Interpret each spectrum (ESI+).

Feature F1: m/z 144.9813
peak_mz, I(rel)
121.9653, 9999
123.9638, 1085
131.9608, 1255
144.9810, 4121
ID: Reads as inorganic or metal-containing ion. Estimated probability 0.80. Eluted at 13.2 min.

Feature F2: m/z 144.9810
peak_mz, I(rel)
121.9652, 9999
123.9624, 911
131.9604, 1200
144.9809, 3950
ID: Reads as inorganic or metal-containing ion. Estimated probability 0.80. Eluted at 13.2 min.

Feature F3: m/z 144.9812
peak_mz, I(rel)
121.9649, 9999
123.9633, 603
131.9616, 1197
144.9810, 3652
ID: Reads as inorganic or metal-containing ion. Estimated probability 0.80. Eluted at 13.2 min.

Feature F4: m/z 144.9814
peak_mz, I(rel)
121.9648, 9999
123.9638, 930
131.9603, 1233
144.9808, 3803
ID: Reads as inorganic or metal-containing ion. Estimated probability 0.80. Eluted at 13.3 min.

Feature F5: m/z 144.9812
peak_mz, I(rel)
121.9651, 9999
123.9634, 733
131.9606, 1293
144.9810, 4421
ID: Reads as inorganic or metal-containing ion. Estimated probability 0.80. Eluted at 13.3 min.

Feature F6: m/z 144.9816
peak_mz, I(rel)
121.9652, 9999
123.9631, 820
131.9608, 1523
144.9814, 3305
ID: Reads as inorganic or metal-containing ion. Estimated probability 0.80. Eluted at 13.3 min.

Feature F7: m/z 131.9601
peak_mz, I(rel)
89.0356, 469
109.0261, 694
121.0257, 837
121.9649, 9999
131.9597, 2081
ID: Reads as inorganic or metal-containing ion. A better scan would help confirm this. Estimated probability 0.77. Eluted at 13.3 min.

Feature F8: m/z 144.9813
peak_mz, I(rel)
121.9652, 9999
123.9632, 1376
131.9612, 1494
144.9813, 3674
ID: Reads as inorganic or metal-containing ion. Estimated probability 0.80. Eluted at 13.3 min.

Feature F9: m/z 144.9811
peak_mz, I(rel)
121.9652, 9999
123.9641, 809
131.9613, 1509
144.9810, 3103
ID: Reads as inorganic or metal-containing ion. Estimated probability 0.80. Eluted at 13.3 min.

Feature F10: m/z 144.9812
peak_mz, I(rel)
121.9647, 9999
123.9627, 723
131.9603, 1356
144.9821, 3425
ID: Reads as inorganic or metal-containing ion. Estimated probability 0.80. Eluted at 13.3 min.

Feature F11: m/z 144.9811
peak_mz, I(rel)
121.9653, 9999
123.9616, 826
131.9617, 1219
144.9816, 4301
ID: Reads as inorganic or metal-containing ion. Estimated probability 0.80. Eluted at 13.3 min.

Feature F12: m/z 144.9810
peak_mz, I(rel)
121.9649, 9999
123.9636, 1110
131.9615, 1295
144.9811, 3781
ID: Reads as inorganic or metal-containing ion. Estimated probability 0.80. Eluted at 13.3 min.

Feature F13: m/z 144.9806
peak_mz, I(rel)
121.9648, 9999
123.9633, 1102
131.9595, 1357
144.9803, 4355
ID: Reads as inorganic or metal-containing ion. A better scan would help confirm this. Estimated probability 0.76. Eluted at 13.3 min.

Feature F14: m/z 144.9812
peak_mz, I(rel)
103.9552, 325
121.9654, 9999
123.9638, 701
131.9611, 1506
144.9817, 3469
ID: Reads as inorganic or metal-containing ion. Estimated probability 0.80. Eluted at 13.4 min.

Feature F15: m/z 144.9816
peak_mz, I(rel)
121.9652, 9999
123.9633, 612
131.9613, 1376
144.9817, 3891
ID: Reads as inorganic or metal-containing ion. Estimated probability 0.80. Eluted at 13.4 min.

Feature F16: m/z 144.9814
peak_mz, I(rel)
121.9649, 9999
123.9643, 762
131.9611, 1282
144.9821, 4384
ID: Reads as inorganic or metal-containing ion. Estimated probability 0.80. Eluted at 13.4 min.

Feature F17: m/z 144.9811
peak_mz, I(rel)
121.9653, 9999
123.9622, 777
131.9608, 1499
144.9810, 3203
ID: Reads as inorganic or metal-containing ion. Estimated probability 0.80. Eluted at 13.4 min.

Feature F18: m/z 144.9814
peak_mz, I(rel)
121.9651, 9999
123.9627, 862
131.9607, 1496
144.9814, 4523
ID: Reads as inorganic or metal-containing ion. Estimated probability 0.80. Eluted at 13.4 min.

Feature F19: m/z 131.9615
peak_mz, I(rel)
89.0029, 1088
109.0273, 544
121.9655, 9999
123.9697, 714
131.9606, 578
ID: Reads as inorganic or metal-containing ion. A better scan would help confirm this. Estimated probability 0.76. Eluted at 13.4 min.

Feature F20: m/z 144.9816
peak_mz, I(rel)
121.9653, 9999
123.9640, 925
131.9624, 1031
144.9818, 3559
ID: Reads as inorganic or metal-containing ion. Estimated probability 0.80. Eluted at 13.4 min.

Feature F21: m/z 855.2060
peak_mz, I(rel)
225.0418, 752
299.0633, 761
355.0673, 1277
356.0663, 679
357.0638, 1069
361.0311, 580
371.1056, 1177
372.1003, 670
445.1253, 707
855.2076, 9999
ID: Ion formula probably C42H40NaO18+. A better scan would help confirm this. Estimated probability 0.76. Eluted at 13.4 min.
Peak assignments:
- 355.0673 C15H15O10+
- 855.2076 C42H40NaO18+ precursor

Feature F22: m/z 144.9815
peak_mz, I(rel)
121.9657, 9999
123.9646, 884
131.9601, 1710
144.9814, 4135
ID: Reads as inorganic or metal-containing ion. Estimated probability 0.80. Eluted at 13.4 min.

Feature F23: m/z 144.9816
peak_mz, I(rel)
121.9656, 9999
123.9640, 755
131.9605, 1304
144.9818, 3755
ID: Reads as inorganic or metal-containing ion. Estimated probability 0.80. Eluted at 13.4 min.

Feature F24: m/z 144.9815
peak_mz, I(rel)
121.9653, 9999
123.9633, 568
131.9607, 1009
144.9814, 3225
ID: Reads as inorganic or metal-containing ion. Estimated probability 0.80. Eluted at 13.4 min.

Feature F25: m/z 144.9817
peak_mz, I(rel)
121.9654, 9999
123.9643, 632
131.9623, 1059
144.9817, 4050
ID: Reads as inorganic or metal-containing ion. Estimated probability 0.80. Eluted at 13.5 min.

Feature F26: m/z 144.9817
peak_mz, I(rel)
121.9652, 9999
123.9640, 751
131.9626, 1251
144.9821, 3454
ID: Reads as inorganic or metal-containing ion. Estimated probability 0.80. Eluted at 13.5 min.

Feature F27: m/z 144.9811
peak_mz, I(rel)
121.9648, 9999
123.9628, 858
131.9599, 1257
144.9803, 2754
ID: Reads as inorganic or metal-containing ion. Estimated probability 0.80. Eluted at 13.5 min.

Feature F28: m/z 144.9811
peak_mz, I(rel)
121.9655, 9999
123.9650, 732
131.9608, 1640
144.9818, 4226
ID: Reads as inorganic or metal-containing ion. Estimated probability 0.80. Eluted at 13.5 min.

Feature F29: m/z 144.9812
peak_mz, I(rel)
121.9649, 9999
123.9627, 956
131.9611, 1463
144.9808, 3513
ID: Reads as inorganic or metal-containing ion. Estimated probability 0.80. Eluted at 13.5 min.

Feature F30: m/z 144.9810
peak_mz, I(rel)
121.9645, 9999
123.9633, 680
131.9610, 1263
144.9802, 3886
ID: Reads as inorganic or metal-containing ion. Estimated probability 0.80. Eluted at 13.5 min.

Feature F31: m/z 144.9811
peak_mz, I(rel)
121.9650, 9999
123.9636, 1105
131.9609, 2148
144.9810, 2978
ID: Reads as inorganic or metal-containing ion. Estimated probability 0.80. Eluted at 13.5 min.

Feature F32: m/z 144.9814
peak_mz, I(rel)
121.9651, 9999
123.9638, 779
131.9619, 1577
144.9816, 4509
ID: Reads as inorganic or metal-containing ion. Estimated probability 0.80. Eluted at 13.6 min.

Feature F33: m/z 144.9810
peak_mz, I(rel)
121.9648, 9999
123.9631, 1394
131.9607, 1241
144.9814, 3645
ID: Reads as inorganic or metal-containing ion. Estimated probability 0.80. Eluted at 13.6 min.

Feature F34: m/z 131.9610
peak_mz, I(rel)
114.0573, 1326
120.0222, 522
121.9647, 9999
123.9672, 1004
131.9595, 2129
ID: Reads as inorganic or metal-containing ion. A better scan would help confirm this. Estimated probability 0.76. Eluted at 13.6 min.

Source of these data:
Mass spectrometer: maXis 4G
Run type: blank
Title: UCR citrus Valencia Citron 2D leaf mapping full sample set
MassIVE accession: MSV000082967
